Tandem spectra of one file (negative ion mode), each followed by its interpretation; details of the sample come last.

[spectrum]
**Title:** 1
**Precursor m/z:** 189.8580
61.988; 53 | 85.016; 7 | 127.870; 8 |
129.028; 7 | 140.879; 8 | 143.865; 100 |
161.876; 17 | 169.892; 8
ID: Reads as inorganic or metal-containing ion. This scan alone may not settle the call. tR 3.4 min. Collision energy 35.

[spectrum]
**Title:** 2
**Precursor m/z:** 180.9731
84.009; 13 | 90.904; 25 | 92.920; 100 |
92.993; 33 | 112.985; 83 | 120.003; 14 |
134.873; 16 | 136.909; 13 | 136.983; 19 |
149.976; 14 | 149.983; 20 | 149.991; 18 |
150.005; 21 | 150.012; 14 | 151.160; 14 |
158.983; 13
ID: Best ion formula, uncertain: C3HF3NaO4-. Another ion of the same compound would help confirm this. Some main peaks are unassigned, so the spectrum may be mixed. tR 3.4 min. Collision energy 35.

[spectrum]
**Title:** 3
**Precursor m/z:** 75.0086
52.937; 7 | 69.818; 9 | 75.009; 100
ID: Ion formula C2H3O3-; adduct and structure open. This scan alone may not settle the call. tR 3.4 min. Collision energy 35.

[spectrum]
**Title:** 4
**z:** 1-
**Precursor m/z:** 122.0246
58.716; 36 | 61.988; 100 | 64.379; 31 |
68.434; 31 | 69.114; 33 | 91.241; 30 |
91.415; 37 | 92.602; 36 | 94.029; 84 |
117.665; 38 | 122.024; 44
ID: Best ion formula, uncertain: C6H4NO2-. Some main peaks are unassigned, so the spectrum may be mixed. tR 3.4 min. Collision energy 35.

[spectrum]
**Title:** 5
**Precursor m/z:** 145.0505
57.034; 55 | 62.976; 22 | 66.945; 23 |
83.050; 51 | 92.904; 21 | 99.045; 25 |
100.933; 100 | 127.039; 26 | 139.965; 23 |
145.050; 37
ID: Ion formula C6H9O4-; adduct and structure open. tR 3.4 min. Collision energy 35.

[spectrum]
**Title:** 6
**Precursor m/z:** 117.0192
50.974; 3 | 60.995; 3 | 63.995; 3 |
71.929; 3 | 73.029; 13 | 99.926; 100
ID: C4H5O4-; most likely C4H6O4 as [M-H]-. No structure assigned. Some main peaks are unassigned, so the spectrum may be mixed. The spectrum may be mixed. tR 3.4 min. Collision energy 35.

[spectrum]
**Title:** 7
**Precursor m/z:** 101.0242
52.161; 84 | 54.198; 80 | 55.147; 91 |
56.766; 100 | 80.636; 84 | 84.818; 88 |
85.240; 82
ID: Ion formula C4H5O3-; adduct and structure open. May be an in-source fragment. Some main peaks are unassigned, so the spectrum may be mixed. tR 3.4 min. Collision energy 35.

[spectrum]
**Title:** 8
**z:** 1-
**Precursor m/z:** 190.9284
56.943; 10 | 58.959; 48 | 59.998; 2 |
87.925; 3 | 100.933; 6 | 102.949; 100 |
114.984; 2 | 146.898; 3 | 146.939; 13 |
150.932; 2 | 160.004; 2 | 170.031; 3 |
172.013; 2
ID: Reads as inorganic or metal-containing ion. tR 3.5 min. Collision energy 35.

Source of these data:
Organism: Vibrio cholerae
MS platform: Thermo Fusion Orbitrap
Method: rp neg
Genotype: wild type
Strain: N16961 background
Material: bacterial cells
This injection: sample source: Bacterial origin
Title: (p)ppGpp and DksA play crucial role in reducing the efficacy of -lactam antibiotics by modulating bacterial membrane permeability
